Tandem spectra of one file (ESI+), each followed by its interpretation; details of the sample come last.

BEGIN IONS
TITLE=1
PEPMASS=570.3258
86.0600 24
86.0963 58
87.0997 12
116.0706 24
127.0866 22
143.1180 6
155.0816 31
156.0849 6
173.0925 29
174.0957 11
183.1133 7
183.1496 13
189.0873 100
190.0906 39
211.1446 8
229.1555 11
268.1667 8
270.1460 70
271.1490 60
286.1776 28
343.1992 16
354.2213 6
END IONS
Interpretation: Ion C25H44N7O8+, likely [M+H]+ of C25H43N7O8; structure open. This scan alone may not settle the call. Estimated probability 0.71. tR 219 s.
Fragment ions: 86.0600: C4H8NO+; 86.0963: C5H12N+; 116.0706: C5H10NO2+; 127.0866: C6H11N2O+; 143.1180: C7H15N2O+; 155.0816: C7H11N2O2+; 173.0925: C7H13N2O3+; 183.1133: C9H15N2O2+; 183.1496: C10H19N2O+; 189.0873: C7H13N2O4+; 211.1446: C11H19N2O2+; 229.1555: C11H21N2O3+; 286.1776: C14H20N7+

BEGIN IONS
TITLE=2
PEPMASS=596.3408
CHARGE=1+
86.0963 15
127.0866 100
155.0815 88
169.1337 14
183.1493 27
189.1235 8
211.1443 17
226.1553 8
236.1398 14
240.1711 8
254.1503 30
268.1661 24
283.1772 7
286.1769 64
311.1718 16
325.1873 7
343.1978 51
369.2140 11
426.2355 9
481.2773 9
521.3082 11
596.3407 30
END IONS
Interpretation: Ion C27H46N7O8+, likely [M+H]+ of C27H45N7O8; structure open. Likely class: Polypeptides. Estimated probability 0.79. tR 224 s.
Fragment ions: 86.0963: C5H12N+; 127.0866: C6H11N2O+; 155.0815: C7H11N2O2+; 169.1337: C9H17N2O+; 183.1493: C10H19N2O+; 189.1235: C8H17N2O3+; 211.1443: C11H19N2O2+; 226.1553: C11H20N3O2+; 236.1398: C12H18N3O2+; 240.1711: C12H22N3O2+; 254.1503: C12H20N3O3+; 268.1661: C13H22N3O3+; 283.1772: C13H23N4O3+; 311.1718: C14H23N4O4+; 325.1873: C15H25N4O4+; 343.1978: C15H27N4O5+; 369.2140: C17H29N4O5+; 426.2355: C19H32N5O6+; 481.2773: C22H37N6O6+; 521.3082: C25H41N6O6+; 596.3407: precursor

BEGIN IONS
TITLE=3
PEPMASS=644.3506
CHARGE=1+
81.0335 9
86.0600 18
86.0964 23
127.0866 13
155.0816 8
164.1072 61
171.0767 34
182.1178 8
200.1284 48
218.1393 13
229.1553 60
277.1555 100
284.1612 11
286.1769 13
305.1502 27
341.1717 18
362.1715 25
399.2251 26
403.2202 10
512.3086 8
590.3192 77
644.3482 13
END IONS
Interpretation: Precursor loses 3 H2O to 590.3192. By mass alone: 171.0767 C7H11N2O3+, 164.1072 C10H14NO+, 155.0816 C7H11N2O2+, 127.0866 C6H11N2O+, 86.0964 C5H12N+, 86.0600 C4H8NO+, 81.0335 C5H5O+. Possible markers: 86.0964 (leucine or isoleucine immonium). Formula candidates: C29H50N5O11+ 0.09. tR 224 s.

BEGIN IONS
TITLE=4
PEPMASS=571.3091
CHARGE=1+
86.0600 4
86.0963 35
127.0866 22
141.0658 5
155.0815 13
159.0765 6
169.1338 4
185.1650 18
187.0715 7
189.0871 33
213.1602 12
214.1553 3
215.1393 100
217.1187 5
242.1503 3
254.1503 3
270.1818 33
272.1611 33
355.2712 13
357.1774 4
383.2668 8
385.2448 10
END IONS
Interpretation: Ion C25H43N6O9+, likely [M+H]+ of C25H42N6O9; structure open. Estimated probability 0.83. tR 222 s.
Fragment ions: 86.0600: C4H8NO+; 86.0963: C5H12N+; 127.0866: C6H11N2O+; 141.0658: C6H9N2O2+; 155.0815: C7H11N2O2+; 159.0765: C6H11N2O3+; 185.1650: C10H21N2O+; 187.0715: C7H11N2O4+; 189.0871: C7H13N2O4+; 213.1602: C11H21N2O2+; 215.1393: C10H19N2O3+; 217.1187: C9H17N2O4+; 270.1818: C13H24N3O3+; 272.1611: C12H22N3O4+; 355.2712: C18H35N4O3+; 357.1774: C15H25N4O6+

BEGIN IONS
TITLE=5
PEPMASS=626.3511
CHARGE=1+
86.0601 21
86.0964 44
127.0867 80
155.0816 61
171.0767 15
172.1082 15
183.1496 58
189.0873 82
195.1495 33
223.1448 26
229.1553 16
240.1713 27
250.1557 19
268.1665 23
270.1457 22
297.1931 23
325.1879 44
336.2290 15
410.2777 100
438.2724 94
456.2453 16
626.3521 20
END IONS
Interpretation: Ion C28H48N7O9+, likely [M+H]+ of C28H47N7O9; structure open. Estimated probability 0.86. tR 222 s.
Fragment ions: 86.0601: C4H8NO+; 86.0964: C5H12N+; 127.0867: C6H11N2O+; 155.0816: C7H11N2O2+; 171.0767: C7H11N2O3+; 172.1082: C7H14N3O2+; 183.1496: C10H19N2O+; 189.0873: C7H13N2O4+; 195.1495: C11H19N2O+; 223.1448: C12H19N2O2+; 229.1553: C11H21N2O3+; 240.1713: C12H22N3O2+; 250.1557: C13H20N3O2+; 268.1665: C13H22N3O3+; 297.1931: C14H25N4O3+; 325.1879: C15H25N4O4+; 336.2290: C18H30N3O3+; 438.2724: C21H36N5O5+; 456.2453: C20H34N5O7+; 626.3521: precursor

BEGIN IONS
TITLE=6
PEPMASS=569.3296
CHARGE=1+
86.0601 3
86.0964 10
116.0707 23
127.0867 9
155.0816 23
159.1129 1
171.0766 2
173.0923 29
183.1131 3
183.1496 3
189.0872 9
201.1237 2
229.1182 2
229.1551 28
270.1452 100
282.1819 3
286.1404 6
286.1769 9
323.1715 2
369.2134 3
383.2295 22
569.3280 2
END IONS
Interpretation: Best ion formula, uncertain: C26H45N6O8+. This scan alone may not settle the call. Estimated probability 0.84. tR 220 s.
Fragment ions: 86.0964: C5H12N+; 116.0707: C5H10NO2+; 127.0867: C6H11N2O+; 155.0816: C7H11N2O2+; 173.0923: C7H13N2O3+; 189.0872: C7H13N2O4+; 229.1551: C11H21N2O3+; 270.1452: C12H20N3O4+; 286.1404: C12H20N3O5+; 286.1769: C13H24N3O4+; 383.2295: C18H31N4O5+; 569.3280: precursor

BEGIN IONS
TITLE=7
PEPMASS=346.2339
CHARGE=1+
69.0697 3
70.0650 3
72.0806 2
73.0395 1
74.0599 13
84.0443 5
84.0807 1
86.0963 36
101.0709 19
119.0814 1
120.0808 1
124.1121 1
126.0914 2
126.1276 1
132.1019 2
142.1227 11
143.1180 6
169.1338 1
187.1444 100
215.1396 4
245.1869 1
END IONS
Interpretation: [M+H]+ of C16H31N3O5; a weak lead is Thr-Ile-Leu, CCC(C)C(NC(=O)C(N)C(C)O)C(=O)NC(CC(C)C)C(=O)O or something close to it. Likely class: Polypeptides. Estimated probability 0.51. tR 225 s.
Fragment ions: 74.0599: C3H8NO+; 84.0443: C4H6NO+; 86.0963: C5H12N+; 101.0709: C4H9N2O+; 142.1227: C8H16NO+; 143.1180: C7H15N2O+; 187.1444: C9H19N2O2+; 215.1396: C10H19N2O3+
Structure candidates for C16H31N3O5 [M+H]+, most likely first: Thr-Ile-Leu, CCC(C)C(NC(=O)C(N)C(C)O)C(=O)NC(CC(C)C)C(=O)O (9%); Thr-Ile-Ile, CCC(C)C(NC(=O)C(NC(=O)C(N)C(C)O)C(C)CC)C(=O)O (5%); Thr-Leu-Leu, CC(C)CC(NC(=O)C(CC(C)C)NC(=O)C(N)C(C)O)C(=O)O (5%); Thr-Leu-Ile, CCC(C)C(NC(=O)C(CC(C)C)NC(=O)C(N)C(C)O)C(=O)O (4%); other (77%)

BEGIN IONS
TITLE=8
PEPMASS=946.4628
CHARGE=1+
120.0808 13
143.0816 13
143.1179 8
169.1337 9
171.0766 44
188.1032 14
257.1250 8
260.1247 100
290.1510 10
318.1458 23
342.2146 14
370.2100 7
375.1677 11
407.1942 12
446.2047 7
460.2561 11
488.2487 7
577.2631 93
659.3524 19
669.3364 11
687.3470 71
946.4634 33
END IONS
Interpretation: By mass alone: 171.0766 C7H11N2O3+, 169.1337 C9H17N2O+, 143.1179 C7H15N2O+, 143.0816 C6H11N2O2+, 120.0808 C8H10N+. tR 222 s.

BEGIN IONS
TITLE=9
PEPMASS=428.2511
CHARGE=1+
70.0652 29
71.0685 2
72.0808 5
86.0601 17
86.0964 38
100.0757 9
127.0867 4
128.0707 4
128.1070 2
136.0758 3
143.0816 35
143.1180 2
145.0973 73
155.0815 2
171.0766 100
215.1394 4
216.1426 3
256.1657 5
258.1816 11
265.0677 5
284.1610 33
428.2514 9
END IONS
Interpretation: Ion C19H34N5O6+, likely [M+H]+ of C19H33N5O6; structure open. Estimated probability 0.75. tR 221 s.
Fragment ions: 70.0652: C4H8N+; 72.0808: C4H10N+; 86.0601: C4H8NO+; 86.0964: C5H12N+; 100.0757: C5H10NO+; 143.0816: C6H11N2O2+; 145.0973: C6H13N2O2+; 171.0766: C7H11N2O3+; 215.1394: C10H19N2O3+; 256.1657: C12H22N3O3+; 258.1816: C12H24N3O3+; 284.1610: C13H22N3O4+; 428.2514: precursor

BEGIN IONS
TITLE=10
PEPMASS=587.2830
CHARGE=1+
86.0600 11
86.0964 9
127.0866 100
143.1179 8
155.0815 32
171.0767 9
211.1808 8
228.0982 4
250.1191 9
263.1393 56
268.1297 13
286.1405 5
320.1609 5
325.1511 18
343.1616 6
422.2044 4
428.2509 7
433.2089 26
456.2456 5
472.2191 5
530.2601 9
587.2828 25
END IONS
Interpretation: By mass alone: 171.0767 C7H11N2O3+, 155.0815 C7H11N2O2+, 143.1179 C7H15N2O+, 127.0866 C6H11N2O+, 86.0964 C5H12N+, 86.0600 C4H8NO+. Formula candidates: C27H43N2O12+ 0.24. tR 219 s.

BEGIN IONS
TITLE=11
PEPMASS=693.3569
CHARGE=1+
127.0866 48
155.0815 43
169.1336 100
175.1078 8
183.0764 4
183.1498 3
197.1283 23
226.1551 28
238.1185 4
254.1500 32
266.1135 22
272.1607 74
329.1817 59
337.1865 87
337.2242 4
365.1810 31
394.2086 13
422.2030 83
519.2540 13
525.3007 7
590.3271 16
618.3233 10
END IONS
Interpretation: Ion C31H49N8O10+, likely [M+H]+ of C31H48N8O10; structure open. Estimated probability 0.77. tR 219 s.
Fragment ions: 127.0866: C6H11N2O+; 155.0815: C7H11N2O2+; 169.1336: C9H17N2O+; 175.1078: C7H15N2O3+; 197.1283: C10H17N2O2+; 226.1551: C11H20N3O2+; 254.1500: C12H20N3O3+; 266.1135: C12H16N3O4+; 272.1607: C12H22N3O4+; 590.3271: C25H46N6O10+•; 618.3233: C29H44N7O8+

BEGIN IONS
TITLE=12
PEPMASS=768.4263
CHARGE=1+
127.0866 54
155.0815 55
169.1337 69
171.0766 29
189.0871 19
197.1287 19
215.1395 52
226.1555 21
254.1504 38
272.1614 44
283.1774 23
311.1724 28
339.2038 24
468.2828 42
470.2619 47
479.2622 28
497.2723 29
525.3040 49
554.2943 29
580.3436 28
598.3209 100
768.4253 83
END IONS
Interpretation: By mass alone: 171.0766 C7H11N2O3+, 169.1337 C9H17N2O+, 155.0815 C7H11N2O2+, 127.0866 C6H11N2O+. tR 225 s.

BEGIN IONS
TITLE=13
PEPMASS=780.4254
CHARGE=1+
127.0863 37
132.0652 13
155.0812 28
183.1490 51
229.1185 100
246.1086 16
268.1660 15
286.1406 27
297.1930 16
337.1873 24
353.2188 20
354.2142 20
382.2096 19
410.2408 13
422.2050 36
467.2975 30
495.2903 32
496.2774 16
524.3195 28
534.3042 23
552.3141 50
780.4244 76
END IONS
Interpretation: By mass alone: 132.0652 C5H10NO3+. tR 225 s.

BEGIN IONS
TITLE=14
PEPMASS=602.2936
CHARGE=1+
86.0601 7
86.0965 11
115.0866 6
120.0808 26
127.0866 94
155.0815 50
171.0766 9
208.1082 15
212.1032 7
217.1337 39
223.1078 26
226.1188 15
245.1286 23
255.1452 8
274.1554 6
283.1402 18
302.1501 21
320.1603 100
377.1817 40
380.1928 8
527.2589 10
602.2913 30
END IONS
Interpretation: Ion C28H40N7O8+, likely [M+H]+ of C28H39N7O8; structure open. Estimated probability 0.82. tR 223 s.
Fragment ions: 86.0601: C4H8NO+; 86.0965: C5H12N+; 115.0866: C5H11N2O+; 120.0808: C8H10N+; 127.0866: C6H11N2O+; 155.0815: C7H11N2O2+; 171.0766: C7H11N2O3+; 208.1082: C10H14N3O2+; 212.1032: C9H14N3O3+; 217.1337: C13H17N2O+; 223.1078: C11H15N2O3+; 226.1188: C10H16N3O3+; 245.1286: C14H17N2O2+; 255.1452: C11H19N4O3+; 274.1554: C15H20N3O2+; 283.1402: C12H19N4O4+; 302.1501: C16H20N3O3+; 320.1603: C16H22N3O4+; 377.1817: C18H25N4O5+; 380.1928: C17H26N5O5+; 602.2913: precursor

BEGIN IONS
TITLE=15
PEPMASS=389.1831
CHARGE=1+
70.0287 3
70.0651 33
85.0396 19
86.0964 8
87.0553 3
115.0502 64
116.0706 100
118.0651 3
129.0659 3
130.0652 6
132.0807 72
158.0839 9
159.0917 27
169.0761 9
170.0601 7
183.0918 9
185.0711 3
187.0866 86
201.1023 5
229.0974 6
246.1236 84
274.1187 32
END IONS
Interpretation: [M+H]+ of C19H24N4O5; probably NC(CO)C(=O)NC(Cc1c[nH]c2ccccc12)C(=O)N1CCCC1C(=O)O or a near isomer. Likely class: Carboxylic acids and derivatives. Estimated probability 0.74. tR 222 s.
Fragment ions: 70.0651: C4H8N+; 85.0396: C3H5N2O+; 86.0964: C5H12N+; 115.0502: C4H7N2O2+; 116.0706: C5H10NO2+; 130.0652: C9H8N+; 132.0807: C9H10N+; 159.0917: C10H11N2+; 169.0761: C11H9N2+; 170.0601: C11H8NO+; 183.0918: C12H11N2+; 187.0866: C11H11N2O+; 201.1023: C12H13N2O+; 229.0974: C13H13N2O2+; 246.1236: C13H16N3O2+; 274.1187: C14H16N3O3+
Structure candidates for C19H24N4O5 [M+H]+, most likely first: NC(CO)C(=O)NC(Cc1c[nH]c2ccccc12)C(=O)N1CCCC1C(=O)O (74%); other (26%)

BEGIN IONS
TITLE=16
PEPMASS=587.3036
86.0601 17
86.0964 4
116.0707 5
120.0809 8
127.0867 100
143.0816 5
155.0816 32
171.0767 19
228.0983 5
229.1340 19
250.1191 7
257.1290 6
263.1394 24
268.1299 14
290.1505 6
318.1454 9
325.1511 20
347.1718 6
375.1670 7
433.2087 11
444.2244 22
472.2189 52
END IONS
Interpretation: Ion C25H43N6O10+, likely [M+H]+ of C25H42N6O10; structure open. This scan alone may not settle the call. Estimated probability 0.91. tR 221 s.
Fragment ions: 86.0601: C4H8NO+; 86.0964: C5H12N+; 116.0707: C5H10NO2+; 120.0809: C8H10N+; 127.0867: C6H11N2O+; 143.0816: C6H11N2O2+; 155.0816: C7H11N2O2+; 171.0767: C7H11N2O3+; 228.0983: C9H14N3O4+; 229.1340: C14H17N2O+; 250.1191: C12H16N3O3+; 257.1290: C15H17N2O2+; 263.1394: C14H19N2O3+; 268.1299: C12H18N3O4+; 290.1505: C15H20N3O3+; 318.1454: C16H20N3O4+; 325.1511: C14H21N4O5+; 347.1718: C17H23N4O4+; 433.2087: C20H33O10+

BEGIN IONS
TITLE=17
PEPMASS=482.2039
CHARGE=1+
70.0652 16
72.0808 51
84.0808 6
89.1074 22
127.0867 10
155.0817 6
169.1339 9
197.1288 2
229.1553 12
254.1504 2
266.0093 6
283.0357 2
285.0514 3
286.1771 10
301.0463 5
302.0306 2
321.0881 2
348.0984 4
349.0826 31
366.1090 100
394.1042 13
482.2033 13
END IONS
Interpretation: Best ion formula, uncertain: C24H28N5O6+. Estimated probability 0.51. tR 218 s.
Fragment ions: 70.0652: C4H8N+; 72.0808: C4H10N+; 84.0808: C5H10N+; 89.1074: C4H13N2+; 127.0867: C6H11N2O+; 155.0817: C7H11N2O2+; 169.1339: C9H17N2O+; 229.1553: C11H21N2O3+; 301.0463: C14H9N2O6+; 349.0826: C19H13N2O5+; 366.1090: C19H16N3O5+; 394.1042: C20H16N3O6+; 482.2033: precursor

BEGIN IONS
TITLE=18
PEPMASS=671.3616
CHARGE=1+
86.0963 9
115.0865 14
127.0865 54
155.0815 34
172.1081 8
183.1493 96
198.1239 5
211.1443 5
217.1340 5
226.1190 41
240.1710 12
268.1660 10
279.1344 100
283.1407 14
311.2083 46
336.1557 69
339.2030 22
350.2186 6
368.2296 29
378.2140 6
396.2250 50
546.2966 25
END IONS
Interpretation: By mass alone: 172.1081 C7H14N3O2+, 155.0815 C7H11N2O2+, 127.0865 C6H11N2O+, 115.0865 C5H11N2O+, 86.0963 C5H12N+. tR 223 s.

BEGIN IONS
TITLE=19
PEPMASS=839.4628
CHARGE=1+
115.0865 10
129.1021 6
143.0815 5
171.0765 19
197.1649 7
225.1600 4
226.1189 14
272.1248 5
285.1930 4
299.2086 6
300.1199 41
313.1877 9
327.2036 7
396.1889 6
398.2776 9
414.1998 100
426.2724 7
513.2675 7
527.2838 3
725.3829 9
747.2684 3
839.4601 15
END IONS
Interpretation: By mass alone: 171.0765 C7H11N2O3+, 143.0815 C6H11N2O2+, 129.1021 C6H13N2O+, 115.0865 C5H11N2O+. tR 218 s.

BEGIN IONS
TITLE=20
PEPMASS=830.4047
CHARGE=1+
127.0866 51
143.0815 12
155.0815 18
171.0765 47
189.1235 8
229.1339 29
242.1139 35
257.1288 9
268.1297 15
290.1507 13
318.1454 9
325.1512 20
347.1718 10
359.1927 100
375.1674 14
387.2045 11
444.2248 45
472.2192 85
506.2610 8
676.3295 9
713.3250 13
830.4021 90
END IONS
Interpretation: By mass alone: 171.0765 C7H11N2O3+, 155.0815 C7H11N2O2+, 143.0815 C6H11N2O2+, 127.0866 C6H11N2O+. tR 221 s.

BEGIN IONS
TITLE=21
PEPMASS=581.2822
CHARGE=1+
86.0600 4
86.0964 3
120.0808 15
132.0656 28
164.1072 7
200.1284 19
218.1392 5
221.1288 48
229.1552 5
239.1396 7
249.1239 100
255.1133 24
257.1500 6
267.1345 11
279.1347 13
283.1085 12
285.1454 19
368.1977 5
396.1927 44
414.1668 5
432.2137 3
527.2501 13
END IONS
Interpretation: Precursor loses 3 H2O to 527.2501. By mass alone: 164.1072 C10H14NO+, 132.0656 C5H10NO3+, 120.0808 C8H10N+. Possible markers: 120.0808 (phenylalanine immonium). Formula candidates: C27H41N4O10+ 0.10. tR 225 s.

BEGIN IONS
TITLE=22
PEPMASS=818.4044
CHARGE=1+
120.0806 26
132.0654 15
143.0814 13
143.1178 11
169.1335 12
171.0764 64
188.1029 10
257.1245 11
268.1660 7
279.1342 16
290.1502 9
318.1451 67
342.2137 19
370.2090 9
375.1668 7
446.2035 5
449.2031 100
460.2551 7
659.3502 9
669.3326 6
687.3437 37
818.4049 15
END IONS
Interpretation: By mass alone: 171.0764 C7H11N2O3+, 169.1335 C9H17N2O+, 143.1178 C7H15N2O+, 143.0814 C6H11N2O2+, 132.0654 C5H10NO3+, 120.0806 C8H10N+. Possible markers: 120.0806 (phenylalanine immonium). tR 224 s.

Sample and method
Organism or sample type: Burkholderia
Acquired on: Orbitrap ID-X
Extract: butanol
Method: Orbitrap ID-X LC-MS/MS
Medium: 2S4G
Title: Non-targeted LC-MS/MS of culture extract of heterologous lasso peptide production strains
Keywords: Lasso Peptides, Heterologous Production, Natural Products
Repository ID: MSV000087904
